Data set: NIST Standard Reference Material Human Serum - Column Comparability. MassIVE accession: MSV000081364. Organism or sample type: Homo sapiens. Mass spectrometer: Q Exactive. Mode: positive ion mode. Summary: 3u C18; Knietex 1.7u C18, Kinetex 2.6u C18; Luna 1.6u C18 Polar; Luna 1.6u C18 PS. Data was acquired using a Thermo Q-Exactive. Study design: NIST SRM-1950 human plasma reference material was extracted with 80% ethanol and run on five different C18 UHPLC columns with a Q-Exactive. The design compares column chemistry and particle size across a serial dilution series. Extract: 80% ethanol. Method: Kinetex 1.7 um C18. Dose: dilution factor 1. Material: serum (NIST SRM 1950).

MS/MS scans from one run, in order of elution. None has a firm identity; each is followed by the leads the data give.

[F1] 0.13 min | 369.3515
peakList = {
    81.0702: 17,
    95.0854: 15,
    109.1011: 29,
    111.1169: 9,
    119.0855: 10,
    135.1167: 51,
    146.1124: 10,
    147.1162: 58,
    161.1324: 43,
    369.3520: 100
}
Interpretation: Tentatively 5-beta-cholestan-3-beta,6-beta-diol, CC(C)CCCC(C)C1CCC2C3CC(O)C4CC(O)CCC4(C)C3CCC12C or a related isomer (C27H48O2, [M+H-2H2O]+). Confidence 0.63.
Chance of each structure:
Cholestan-3-One, CC(C)CCCC(C)C1CCC2C3CCC4CC(=O)CCC4(C)C3CCC12C as [M+H-H2O]+ 14%
5-beta-cholestan-3-beta,6-beta-diol, CC(C)CCCC(C)C1CCC2C3CC(O)C4CC(O)CCC4(C)C3CCC12C as [M+H-2H2O]+ 5%
CC(C)CCCC(C)C1CCC2C3CCC4CC(O)CC(O)C4(C)C3CCC12C as [M+H-2H2O]+ 5%
5alpha-Hydroxycholesterol, CC(C)CCCC(C)C1CCC2C3CCC4(O)CC(O)CCC4(C)C3CCC12C as [M+H-2H2O]+ 3%
5beta-cholestane-3alpha,7alpha-diol, CC(C)CCCC(C)C1CCC2C3C(O)CC4CC(O)CCC4(C)C3CCC12C as [M+H-2H2O]+ 3%
other 70%
Peak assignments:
81.0702 C6H9+
95.0854 C7H11+
109.1011 C8H13+
111.1169 C8H15+
119.0855 C9H11+
135.1167 C10H15+
147.1162 C11H15+
161.1324 C12H17+
369.3520 precursor

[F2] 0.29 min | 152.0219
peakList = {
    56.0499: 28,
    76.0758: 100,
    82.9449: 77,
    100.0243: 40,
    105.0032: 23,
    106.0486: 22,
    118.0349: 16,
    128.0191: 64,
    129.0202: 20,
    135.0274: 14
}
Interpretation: Precursor loses H2S to 118.0349. No confident formula. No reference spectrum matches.

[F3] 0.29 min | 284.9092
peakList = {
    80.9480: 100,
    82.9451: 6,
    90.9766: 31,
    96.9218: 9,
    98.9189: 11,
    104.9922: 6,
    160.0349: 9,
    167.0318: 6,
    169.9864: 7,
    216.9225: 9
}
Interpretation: Likely inorganic or metal-containing ion. Confidence 0.80.

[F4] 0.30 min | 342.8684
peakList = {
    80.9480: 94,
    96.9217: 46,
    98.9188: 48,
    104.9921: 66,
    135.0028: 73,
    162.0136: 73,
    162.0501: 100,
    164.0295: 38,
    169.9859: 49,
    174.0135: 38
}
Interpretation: Likely inorganic or metal-containing ion. This scan alone may not settle the call. Confidence 0.78.

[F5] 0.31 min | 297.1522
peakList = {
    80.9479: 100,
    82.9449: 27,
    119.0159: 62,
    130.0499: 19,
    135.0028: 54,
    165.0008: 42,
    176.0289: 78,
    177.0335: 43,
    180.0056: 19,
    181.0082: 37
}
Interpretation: Small ions: 130.0499 C5H8NO3+. No confident formula. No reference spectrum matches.

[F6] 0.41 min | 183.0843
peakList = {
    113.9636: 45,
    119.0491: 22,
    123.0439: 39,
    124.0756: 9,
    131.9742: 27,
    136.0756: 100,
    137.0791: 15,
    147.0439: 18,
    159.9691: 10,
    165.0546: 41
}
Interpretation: [M+H]+ of C9H11NO3, probably Tyrosine, NC(Cc1ccc(O)cc1)C(=O)O. Class: Carboxylic acids and derivatives. The selected precursor is its M+1 isotope peak. Confidence 0.88.

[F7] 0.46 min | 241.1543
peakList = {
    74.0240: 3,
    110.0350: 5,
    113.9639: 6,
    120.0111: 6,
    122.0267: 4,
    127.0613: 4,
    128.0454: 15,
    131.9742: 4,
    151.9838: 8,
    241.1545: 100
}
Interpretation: Ion formula probably C12H21N2O3+. Another ion of the same compound would help confirm this.

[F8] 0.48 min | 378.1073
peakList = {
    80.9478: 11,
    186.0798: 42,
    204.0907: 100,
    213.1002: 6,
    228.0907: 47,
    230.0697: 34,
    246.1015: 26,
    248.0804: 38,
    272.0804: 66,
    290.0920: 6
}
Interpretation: Candidate ion formulas, none certain: C11H26NO9P2+ 0.70. Under C11H26NO9P2+: assigned ions: 290.0920 C8H22NO6P2+, 272.0804 C8H20NO5P2+, 248.0804 C6H20NO5P2+, 246.1015 C7H22NO4P2+, 230.0697 C6H18NO4P2+, 228.0907 C7H20NO3P2+, 204.0907 C5H20NO3P2+. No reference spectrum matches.

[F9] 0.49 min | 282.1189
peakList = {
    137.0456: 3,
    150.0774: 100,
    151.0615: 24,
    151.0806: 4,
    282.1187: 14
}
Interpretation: Ion formula probably C11H16N5O4+. Confidence 0.83.
Peak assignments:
150.0774 C6H8N5+ (loss of C5H8O4)
151.0615 C6H7N4O+ (loss of C5H9NO3)
282.1187 precursor

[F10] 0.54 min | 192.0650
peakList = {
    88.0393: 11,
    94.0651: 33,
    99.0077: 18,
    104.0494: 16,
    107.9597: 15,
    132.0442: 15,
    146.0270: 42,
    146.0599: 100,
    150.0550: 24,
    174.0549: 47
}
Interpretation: Ion C10H10NO3+, likely [M+H]+ of C10H9NO3; structure open. Confidence 0.83.
Peak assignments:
88.0393 C3H6NO2+ (loss of C7H4O)
94.0651 C6H8N+ (loss of C4H2O3)
99.0077 C4H3O3+ (loss of C6H7N)
104.0494 C7H6N+ (loss of C3H4O3)
132.0442 C8H6NO+ (loss of C2H4O2)
146.0599 C9H8NO+ (loss of CH2O2)
150.0550 C8H8NO2+ (loss of C2H2O)
174.0549 C10H8NO2+ (loss of H2O)

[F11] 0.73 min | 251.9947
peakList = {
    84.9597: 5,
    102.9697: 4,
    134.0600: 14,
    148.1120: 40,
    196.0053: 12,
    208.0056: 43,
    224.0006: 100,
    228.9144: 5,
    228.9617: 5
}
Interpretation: Precursor loses CO to 224.0006, CO2 to 208.0056. No confident formula. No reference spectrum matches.

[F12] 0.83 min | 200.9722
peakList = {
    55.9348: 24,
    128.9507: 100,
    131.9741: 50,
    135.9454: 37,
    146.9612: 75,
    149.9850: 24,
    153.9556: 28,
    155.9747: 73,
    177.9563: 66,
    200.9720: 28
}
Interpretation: No confident formula. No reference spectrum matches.

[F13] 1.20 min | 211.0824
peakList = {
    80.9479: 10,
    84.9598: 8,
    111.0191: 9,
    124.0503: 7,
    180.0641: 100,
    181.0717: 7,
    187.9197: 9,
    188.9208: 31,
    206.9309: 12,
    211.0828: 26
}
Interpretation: Ion C8H11N4O3+, likely [M+H]+ of C8H10N4O3; structure open. This scan alone may not settle the call. Confidence 0.82.
Chance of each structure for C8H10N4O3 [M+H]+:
COn1c(=O)c2c(ncn2C)n(C)c1=O (in silico) 13%
1-methoxy-3,8-dimethyl-7H-purine-2,6-dione, COn1c(=O)c2[nH]c(C)nc2n(C)c1=O 6%
6-methoxy-1,4-dimethylpyrazolo[4,5-d]pyrimidine-5,7-dione, COn1c(=O)c2c(cnn2C)n(C)c1=O 4%
other 77%
Peak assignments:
111.0191 C4H3N2O2+ (loss of C4H8N2O)
124.0503 C5H6N3O+ (loss of C3H5NO2)
180.0641 C7H8N4O2+•
181.0717 C7H9N4O2+ (loss of CH2O)
211.0828 precursor

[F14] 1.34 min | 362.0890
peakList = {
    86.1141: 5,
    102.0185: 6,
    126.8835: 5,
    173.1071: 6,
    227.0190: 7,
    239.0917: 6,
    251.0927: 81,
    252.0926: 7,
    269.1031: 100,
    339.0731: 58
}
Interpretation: Small ions: 173.1071 C11H13N2+, 102.0185 C3H4NO3+. No confident formula. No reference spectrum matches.

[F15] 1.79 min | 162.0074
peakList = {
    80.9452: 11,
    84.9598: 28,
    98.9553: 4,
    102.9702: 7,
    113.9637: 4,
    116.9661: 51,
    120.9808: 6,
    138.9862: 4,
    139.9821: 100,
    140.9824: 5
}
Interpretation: Likely inorganic or metal-containing ion. Confidence 0.80.

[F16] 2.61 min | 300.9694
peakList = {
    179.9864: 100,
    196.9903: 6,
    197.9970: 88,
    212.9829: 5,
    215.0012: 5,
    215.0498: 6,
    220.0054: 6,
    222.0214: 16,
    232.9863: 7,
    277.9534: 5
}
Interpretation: Candidate ion formulas, none certain: C8H5N4O5S2+ 0.22. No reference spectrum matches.

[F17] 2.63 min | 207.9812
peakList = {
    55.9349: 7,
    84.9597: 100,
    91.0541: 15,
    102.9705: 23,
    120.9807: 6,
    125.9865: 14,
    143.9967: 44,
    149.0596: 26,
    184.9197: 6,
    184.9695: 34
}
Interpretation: Likely inorganic or metal-containing ion. Confidence 0.80.

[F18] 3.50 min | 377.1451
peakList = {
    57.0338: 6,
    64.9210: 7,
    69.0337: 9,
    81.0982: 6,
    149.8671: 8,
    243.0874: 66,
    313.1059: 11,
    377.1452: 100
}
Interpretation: [M+H]+ of C17H20N4O6; best candidate, uncertain: Riboflavin, Cc1cc2nc3c(=O)[nH]c(=O)nc-3n(CC(O)C(O)C(O)CO)c2cc1C. Confidence 0.55.
Chance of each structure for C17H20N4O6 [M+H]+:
Riboflavin, Cc1cc2nc3c(=O)[nH]c(=O)nc-3n(CC(O)C(O)C(O)CO)c2cc1C 55%
Cc1ccc2c(nc3c(=O)[nH]c(=O)nc-3n2CC(O)C(O)C(O)CO)c1C 9%
Cc1ccc2nc3c(=O)[nH]c(=O)nc-3n(CC(O)C(O)C(O)CO)c2c1C 4%
other 32%
Peak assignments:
57.0338 C3H5O+
69.0337 C4H5O+
243.0874 C12H11N4O2+ (loss of C5H10O4)
313.1059 C16H15N3O4+•
377.1452 precursor

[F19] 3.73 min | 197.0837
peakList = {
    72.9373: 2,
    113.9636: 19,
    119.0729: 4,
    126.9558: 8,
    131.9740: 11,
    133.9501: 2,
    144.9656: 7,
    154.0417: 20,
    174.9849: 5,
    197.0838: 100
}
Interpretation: [M+H]+ of C10H13ClN2; best candidate, uncertain: 1-(3-Chlorophenyl)piperazine, Clc1cccc(N2CCNCC2)c1.

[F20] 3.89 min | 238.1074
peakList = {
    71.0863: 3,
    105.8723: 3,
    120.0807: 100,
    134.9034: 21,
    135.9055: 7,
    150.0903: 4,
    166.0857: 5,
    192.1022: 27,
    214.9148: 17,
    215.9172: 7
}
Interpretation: Ion C12H16NO4+, likely [M+H]+ of C12H15NO4; structure open. This scan alone may not settle the call. Confidence 0.85.
Chance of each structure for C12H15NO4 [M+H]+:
N-lactoyl-phenylalanine, CC(O)C(=O)NC(Cc1ccccc1)C(=O)O 27%
2-[(2-methoxyacetyl)amino]-3-phenylpropanoic acid, COCC(=O)NC(Cc1ccccc1)C(=O)O 5%
3-hydroxypropionyl phenylalanine, O=C(CCO)NC(Cc1ccccc1)C(=O)O 4%
other 64%
Peak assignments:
120.0807 C8H10N+ (loss of C4H6O4)
150.0903 C9H12NO+ (loss of C3H4O3)
166.0857 C9H12NO2+ (loss of C3H4O2)
192.1022 C11H14NO2+ (loss of CH2O2)

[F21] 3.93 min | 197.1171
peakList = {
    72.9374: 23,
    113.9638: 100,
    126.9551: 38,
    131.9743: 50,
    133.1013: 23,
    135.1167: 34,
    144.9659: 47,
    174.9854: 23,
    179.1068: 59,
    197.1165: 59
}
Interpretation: Composition C11H17O3+; not identified further. This scan alone may not settle the call. Much of the strong signal is not assigned to this ion.

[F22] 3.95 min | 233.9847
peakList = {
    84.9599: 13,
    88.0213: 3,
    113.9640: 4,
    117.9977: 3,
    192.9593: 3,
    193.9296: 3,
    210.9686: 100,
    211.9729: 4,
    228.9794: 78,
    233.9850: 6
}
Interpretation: Likely inorganic or metal-containing ion. Confidence 0.80.

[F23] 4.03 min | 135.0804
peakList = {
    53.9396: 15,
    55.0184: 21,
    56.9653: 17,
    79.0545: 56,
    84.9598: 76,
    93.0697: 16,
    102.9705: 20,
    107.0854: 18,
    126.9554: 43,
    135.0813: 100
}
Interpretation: Composition C9H11O+; not identified further.

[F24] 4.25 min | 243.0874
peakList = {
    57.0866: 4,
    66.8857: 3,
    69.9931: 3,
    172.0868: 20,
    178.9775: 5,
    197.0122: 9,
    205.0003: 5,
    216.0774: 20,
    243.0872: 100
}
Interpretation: [M+H]+ of C12H10N4O2, probably lumichrome, Cc1cc2nc3[nH]c(=O)[nH]c(=O)c3nc2cc1C. Confidence 0.88.
Chance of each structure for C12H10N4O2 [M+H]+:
lumichrome, Cc1cc2nc3[nH]c(=O)[nH]c(=O)c3nc2cc1C 88%
other 12%
Peak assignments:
69.9931 C2NO2+ (loss of C10H11N3)
172.0868 C10H10N3+ (loss of C2HNO2)
216.0774 C11H10N3O2+ (loss of HCN)
243.0872 precursor

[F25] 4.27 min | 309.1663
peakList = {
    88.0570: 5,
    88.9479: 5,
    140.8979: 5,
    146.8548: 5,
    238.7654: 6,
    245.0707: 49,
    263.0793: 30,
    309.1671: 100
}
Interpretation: Ion formula probably C15H26NaO5+. Another ion of the same compound would help confirm this.

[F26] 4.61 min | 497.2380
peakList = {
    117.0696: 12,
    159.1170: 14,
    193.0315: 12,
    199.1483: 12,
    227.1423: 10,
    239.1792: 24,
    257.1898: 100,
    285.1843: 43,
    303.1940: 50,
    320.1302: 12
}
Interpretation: Ion C25H37O10+, likely [M+H]+ of C25H36O10; structure open. Confidence 0.83.
Peak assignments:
117.0696 C9H9+
159.1170 C12H15+
199.1483 C15H19+
227.1423 C16H19O+
239.1792 C18H23+
257.1898 C18H25O+
285.1843 C19H25O2+

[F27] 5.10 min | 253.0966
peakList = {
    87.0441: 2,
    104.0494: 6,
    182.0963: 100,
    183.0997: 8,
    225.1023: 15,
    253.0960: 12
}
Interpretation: [M+H]+ of C15H12N2O2, probably phenytoin, O=C1NC(=O)C(c2ccccc2)(c2ccccc2)N1. Confidence 0.74.
Chance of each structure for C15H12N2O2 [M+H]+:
phenytoin, O=C1NC(=O)C(c2ccccc2)(c2ccccc2)N1 74%
5-imino-4,4-diphenyl-1,3-oxazolidin-2-one, N=C1OC(=O)NC1(c1ccccc1)c1ccccc1 7%
5,5-diphenylpyrazolidine-3,4-dione, O=C1NNC(c2ccccc2)(c2ccccc2)C1=O 6%
6,6-diphenyl-4H-1,3,4-oxadiazin-5-one, O=C1NN=COC1(c1ccccc1)c1ccccc1 4%
other 9%
Peak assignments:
104.0494 C7H6N+ (loss of C8H7NO2)
182.0963 C13H12N+ (loss of C2HNO2)
225.1023 C14H13N2O+ (loss of CO)
253.0960 precursor

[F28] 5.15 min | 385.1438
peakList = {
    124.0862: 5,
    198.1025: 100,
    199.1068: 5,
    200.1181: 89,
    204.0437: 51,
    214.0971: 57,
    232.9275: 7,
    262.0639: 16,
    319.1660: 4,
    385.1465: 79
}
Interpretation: No confident formula. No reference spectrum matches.

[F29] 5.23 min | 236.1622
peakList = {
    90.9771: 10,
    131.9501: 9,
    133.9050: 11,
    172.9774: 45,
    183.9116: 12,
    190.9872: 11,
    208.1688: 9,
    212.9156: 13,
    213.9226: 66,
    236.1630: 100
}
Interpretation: Likely inorganic or metal-containing ion. This scan alone may not settle the call. Confidence 0.78.

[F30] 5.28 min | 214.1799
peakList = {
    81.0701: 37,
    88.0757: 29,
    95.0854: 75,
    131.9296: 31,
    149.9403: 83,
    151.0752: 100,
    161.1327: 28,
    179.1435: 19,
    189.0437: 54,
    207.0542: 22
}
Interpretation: Ion formula probably C12H24NO2+. Much of the strong signal is not assigned to this ion.

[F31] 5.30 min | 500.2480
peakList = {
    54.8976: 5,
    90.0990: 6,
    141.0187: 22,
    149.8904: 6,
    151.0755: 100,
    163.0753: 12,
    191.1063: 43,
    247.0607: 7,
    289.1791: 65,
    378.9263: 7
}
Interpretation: Ion C24H38NO10+, likely [M+NH4]+ of C24H34O10; structure open. Confidence 0.84.
Peak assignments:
141.0187 C6H5O4+
151.0755 C9H11O2+
163.0753 C10H11O2+
191.1063 C12H15O2+
247.0607 C13H11O5+
289.1791 C18H25O3+

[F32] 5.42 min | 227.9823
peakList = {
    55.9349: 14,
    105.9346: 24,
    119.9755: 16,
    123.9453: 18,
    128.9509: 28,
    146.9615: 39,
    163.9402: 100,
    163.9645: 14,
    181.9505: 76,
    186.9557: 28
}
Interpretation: Likely inorganic or metal-containing ion. Confidence 0.80.

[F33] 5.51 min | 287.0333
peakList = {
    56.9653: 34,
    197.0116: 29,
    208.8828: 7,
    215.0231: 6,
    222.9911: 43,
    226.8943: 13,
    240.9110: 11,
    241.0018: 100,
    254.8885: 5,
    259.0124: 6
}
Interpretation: Likely metal adduct ion. Confidence 0.58.

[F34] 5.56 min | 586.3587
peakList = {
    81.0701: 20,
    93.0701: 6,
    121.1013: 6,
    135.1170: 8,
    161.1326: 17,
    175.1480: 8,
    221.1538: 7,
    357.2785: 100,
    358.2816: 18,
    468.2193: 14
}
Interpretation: Tentatively hyodeoxycholate 6-O-(beta-glucuronate), CC(CCC(=O)O)C1CCC2C3CC(OC4OC(C(=O)O)C(O)C(O)C4O)C4CC(O)CCC4(C)C3CCC12C or a related isomer (C30H48O10, [M+NH4]+). Confidence 0.52.
Chance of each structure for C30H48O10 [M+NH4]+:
hyodeoxycholate 6-O-(beta-glucuronate), CC(CCC(=O)O)C1CCC2C3CC(OC4OC(C(=O)O)C(O)C(O)C4O)C4CC(O)CCC4(C)C3CCC12C 24%
chenodeoxycholoyl-24-O-(beta-glucuronate), CC(CCC(=O)OC1OC(C(=O)O)C(O)C(O)C1O)C1CCC2C3C(O)CC4CC(O)CCC4(C)C3CCC12C 10%
hyodeoxycholoyl-24-O-(beta-glucuronate), CC(CCC(=O)OC1OC(C(=O)O)C(O)C(O)C1O)C1CCC2C3CC(O)C4CC(O)CCC4(C)C3CCC12C 6%
deoxycholic acid 3-glucuronide, CC(CCC(=O)O)C1CCC2C3CCC4CC(OC5OC(C(=O)O)C(O)C(O)C5O)CCC4(C)C3CC(O)C12C 6%
other 54%
Peak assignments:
81.0701 C6H9+
93.0701 C7H9+
121.1013 C9H13+
135.1170 C10H15+
161.1326 C12H17+
175.1480 C13H19+
221.1538 C14H21O2+
357.2785 C24H37O2+
